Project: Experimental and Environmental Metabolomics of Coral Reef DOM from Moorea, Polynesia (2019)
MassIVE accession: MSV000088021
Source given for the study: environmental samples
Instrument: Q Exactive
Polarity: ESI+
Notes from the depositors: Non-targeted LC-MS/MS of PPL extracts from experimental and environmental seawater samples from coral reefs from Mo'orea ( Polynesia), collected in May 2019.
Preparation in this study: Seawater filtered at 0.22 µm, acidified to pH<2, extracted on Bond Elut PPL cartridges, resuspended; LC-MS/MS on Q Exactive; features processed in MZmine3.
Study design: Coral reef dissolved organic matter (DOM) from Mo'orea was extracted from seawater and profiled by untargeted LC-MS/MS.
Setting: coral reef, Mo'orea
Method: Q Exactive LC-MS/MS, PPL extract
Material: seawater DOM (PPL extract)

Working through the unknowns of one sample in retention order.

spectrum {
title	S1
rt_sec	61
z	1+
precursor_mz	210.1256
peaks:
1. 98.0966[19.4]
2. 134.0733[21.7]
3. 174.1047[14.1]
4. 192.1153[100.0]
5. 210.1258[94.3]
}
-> Likely formula C10H21NO ([M+K]+, ion C10H21KNO+). This ion alone may not settle the call.
Annotated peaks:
  210.1258: C10H21KNO+ precursor
  192.1153: C10H19KN+ loss of H2O
  98.0966: C6H12N+

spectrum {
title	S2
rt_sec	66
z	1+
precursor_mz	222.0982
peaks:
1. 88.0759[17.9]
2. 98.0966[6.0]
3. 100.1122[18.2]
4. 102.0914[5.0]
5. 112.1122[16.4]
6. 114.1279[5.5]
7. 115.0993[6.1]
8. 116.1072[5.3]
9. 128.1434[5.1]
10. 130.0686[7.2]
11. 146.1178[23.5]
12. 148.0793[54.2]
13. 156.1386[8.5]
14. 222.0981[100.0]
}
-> Ion formula probably C9H20NOS2+. This spectrum alone may not be enough to confirm it.
Annotated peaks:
  222.0981: C9H20NOS2+ precursor
  156.1386: C9H18NO+ loss of H2S2
  148.0793: C6H14NOS+ loss of C3H6S
  130.0686: C6H12NS+ loss of C3H8OS
  128.1434: C8H18N+ loss of CH2OS2
  116.1072: C6H14NO+
  114.1279: C7H16N+
  112.1122: C7H14N+
  102.0914: C5H12NO+
  100.1122: C6H14N+
  98.0966: C6H12N+
  88.0759: C4H10NO+
Possible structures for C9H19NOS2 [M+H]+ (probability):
  0.11 CC(O)CN1CC(C)SSC(C)C1 (in silico)
  0.89 none of these

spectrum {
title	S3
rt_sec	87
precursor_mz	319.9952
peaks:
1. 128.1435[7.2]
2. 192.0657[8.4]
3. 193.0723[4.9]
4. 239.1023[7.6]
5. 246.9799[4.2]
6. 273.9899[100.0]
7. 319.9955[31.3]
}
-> Mass differences fit CH2O2 to 273.9899.

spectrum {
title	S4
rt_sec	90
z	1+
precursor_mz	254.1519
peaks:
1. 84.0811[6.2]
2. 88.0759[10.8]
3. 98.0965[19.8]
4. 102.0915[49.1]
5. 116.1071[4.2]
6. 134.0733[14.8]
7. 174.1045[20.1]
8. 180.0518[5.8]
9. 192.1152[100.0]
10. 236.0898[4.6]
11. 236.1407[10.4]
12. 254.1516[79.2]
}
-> Ion formula probably C12H25KNO2+. This ion alone may not settle the call.
Annotated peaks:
  254.1516: C12H25KNO2+ precursor
  236.1407: C12H23KNO+ loss of H2O
  192.1152: C10H19KN+ loss of C2H6O2
  116.1071: C6H14NO+
  102.0915: C5H12NO+
  98.0965: C6H12N+
  88.0759: C4H10NO+
  84.0811: C5H10N+

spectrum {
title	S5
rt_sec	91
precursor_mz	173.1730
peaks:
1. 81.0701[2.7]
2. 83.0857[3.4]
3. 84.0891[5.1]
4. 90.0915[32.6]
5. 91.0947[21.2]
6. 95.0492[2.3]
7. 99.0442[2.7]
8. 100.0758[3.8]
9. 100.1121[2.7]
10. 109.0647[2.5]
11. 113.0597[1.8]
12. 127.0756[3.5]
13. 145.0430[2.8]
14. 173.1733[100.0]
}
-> Likely formula C10H21NO ([M+H]+, ion C10H22NO+). What was isolated is the M+1 isotope of that ion.

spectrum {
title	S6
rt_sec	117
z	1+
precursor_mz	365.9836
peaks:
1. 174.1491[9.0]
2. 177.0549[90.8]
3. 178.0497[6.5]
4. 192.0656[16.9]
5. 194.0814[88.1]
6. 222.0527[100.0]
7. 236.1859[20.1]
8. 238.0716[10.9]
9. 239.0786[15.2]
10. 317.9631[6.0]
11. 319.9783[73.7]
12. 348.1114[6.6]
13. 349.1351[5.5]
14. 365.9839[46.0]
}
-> Mass differences fit CH2O2 to 319.9783.

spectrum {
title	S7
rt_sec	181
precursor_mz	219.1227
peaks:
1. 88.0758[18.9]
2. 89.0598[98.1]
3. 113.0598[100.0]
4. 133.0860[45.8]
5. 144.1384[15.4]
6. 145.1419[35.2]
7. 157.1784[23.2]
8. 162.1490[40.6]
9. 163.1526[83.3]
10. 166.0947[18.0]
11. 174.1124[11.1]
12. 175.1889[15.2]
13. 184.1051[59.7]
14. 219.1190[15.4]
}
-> Likely formula C10H18O5 ([M+H]+, ion C10H19O5+).

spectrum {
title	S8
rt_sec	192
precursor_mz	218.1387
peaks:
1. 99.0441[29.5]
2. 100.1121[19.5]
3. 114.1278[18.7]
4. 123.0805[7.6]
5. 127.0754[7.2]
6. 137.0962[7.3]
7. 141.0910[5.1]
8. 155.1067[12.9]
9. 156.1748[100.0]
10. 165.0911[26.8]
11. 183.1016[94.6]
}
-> Likely formula C10H16O4 ([M+NH4]+, ion C10H20NO4+).
Annotated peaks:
  183.1016: C10H15O3+ loss of H2O + NH3
  165.0911: C10H13O2+ loss of 2 H2O + NH3
  155.1067: C9H15O2+ loss of CH5NO2
  141.0910: C8H13O2+ loss of C2H7NO2
  137.0962: C9H13O+ loss of CH7NO3
  127.0754: C7H11O2+ loss of C3H9NO2
  123.0805: C8H11O+ loss of C2H9NO3
  99.0441: C5H7O2+
Possible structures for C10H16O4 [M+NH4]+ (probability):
  0.11 6,9-dioxo-decanoic acid, CC(=O)CCC(=O)CCCCC(=O)O
  0.89 none of these

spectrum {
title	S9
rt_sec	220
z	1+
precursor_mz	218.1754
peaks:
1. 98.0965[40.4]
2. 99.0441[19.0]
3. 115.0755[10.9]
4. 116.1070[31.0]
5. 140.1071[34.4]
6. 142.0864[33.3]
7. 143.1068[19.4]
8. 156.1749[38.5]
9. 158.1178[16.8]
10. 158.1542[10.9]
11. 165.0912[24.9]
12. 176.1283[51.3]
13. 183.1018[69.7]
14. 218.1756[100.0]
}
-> Ion formula probably C11H24NO3+. This spectrum alone may not be enough to confirm it.
Annotated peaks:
  218.1756: C11H24NO3+ precursor
  176.1283: C8H18NO3+ loss of C3H6
  158.1542: C9H20NO+ loss of C2H4O2
  158.1178: C8H16NO2+ loss of C3H8O
  156.1749: C10H22N+ loss of CH2O3
  143.1068: C8H15O2+ loss of C3H9NO
  140.1071: C8H14NO+ loss of C3H10O2
  116.1070: C6H14NO+
  115.0755: C6H11O2+
  99.0441: C5H7O2+
  98.0965: C6H12N+

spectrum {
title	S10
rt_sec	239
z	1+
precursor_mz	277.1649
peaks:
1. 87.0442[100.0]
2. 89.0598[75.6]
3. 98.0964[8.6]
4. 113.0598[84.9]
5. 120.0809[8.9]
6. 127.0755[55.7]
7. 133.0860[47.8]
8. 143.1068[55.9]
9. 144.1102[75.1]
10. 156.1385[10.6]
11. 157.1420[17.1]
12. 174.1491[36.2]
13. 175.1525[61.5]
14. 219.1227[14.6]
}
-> Likely formula C13H24O6 ([M+H]+, ion C13H25O6+). This scan alone may not settle the call.
Annotated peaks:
  219.1227: C10H19O5+ loss of C3H6O
  143.1068: C8H15O2+
  133.0860: C6H13O3+
  127.0755: C7H11O2+
  113.0598: C6H9O2+
  89.0598: C4H9O2+
  87.0442: C4H7O2+

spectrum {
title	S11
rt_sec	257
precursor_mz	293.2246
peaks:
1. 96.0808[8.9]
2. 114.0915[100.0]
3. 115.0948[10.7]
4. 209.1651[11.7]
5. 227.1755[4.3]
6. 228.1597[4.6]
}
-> No annotation.

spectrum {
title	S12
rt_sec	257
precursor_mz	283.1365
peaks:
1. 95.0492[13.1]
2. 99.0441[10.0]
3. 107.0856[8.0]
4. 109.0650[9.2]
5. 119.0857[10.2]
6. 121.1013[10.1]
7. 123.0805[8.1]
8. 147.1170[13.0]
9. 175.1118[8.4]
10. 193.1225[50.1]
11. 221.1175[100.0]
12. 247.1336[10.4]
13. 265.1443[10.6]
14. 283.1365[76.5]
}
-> Tentative formulas, best first: C15H23O3S+ (95% of fragment height). Top candidate: [M+H]+ of C15H22O3S. If C15H23O3S+: peaks explained: 247.1336 C15H19O3+, 221.1175 C13H17O3+, 193.1225 C12H17O2+, 175.1118 C12H15O+, 147.1170 C11H15+, 123.0805 C8H11O+, 121.1013 C9H13+, 119.0857 C9H11+, 109.0650 C7H9O+, 107.0856 C8H11+, 99.0441 C5H7O2+, 95.0492 C6H7O+.

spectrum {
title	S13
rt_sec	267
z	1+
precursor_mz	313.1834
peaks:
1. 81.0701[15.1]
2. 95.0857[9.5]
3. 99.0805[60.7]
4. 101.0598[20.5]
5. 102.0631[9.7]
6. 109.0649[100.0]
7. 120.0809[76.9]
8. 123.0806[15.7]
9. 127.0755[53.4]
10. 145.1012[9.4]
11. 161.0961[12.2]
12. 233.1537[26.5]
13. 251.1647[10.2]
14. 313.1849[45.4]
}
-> Low-mass fragments fit 127.0755 C7H11O2+, 123.0806 C8H11O+, 109.0649 C7H9O+, 101.0598 C5H9O2+, 99.0805 C6H11O+, 95.0857 C7H11+, 81.0701 C6H9+.

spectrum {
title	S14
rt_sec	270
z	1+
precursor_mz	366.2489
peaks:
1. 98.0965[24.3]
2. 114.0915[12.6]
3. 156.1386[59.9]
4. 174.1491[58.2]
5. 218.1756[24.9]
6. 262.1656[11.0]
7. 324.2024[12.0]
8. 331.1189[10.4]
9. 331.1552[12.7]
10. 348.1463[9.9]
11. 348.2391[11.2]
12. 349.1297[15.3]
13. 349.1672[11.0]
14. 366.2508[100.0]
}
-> Likely formula C17H35NO7 ([M+H]+, ion C17H36NO7+).
Annotated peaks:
  366.2508: C17H36NO7+ precursor
  348.2391: C17H34NO6+ loss of H2O
  324.2024: C14H30NO7+ loss of C3H6
  262.1656: C12H24NO5+
  218.1756: C11H24NO3+
  174.1491: C9H20NO2+
  156.1386: C9H18NO+
  114.0915: C6H12NO+
  98.0965: C6H12N+

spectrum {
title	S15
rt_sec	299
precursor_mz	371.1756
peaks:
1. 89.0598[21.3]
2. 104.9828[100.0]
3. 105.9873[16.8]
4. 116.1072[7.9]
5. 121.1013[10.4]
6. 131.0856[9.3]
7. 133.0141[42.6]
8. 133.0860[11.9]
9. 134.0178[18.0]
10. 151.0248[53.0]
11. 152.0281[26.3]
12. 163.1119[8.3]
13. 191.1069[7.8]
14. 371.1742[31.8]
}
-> Low-mass fragments fit 163.1119 C11H15O+, 133.0860 C6H13O3+, 131.0856 C10H11+, 121.1013 C9H13+, 116.1072 C6H14NO+, 89.0598 C4H9O2+.
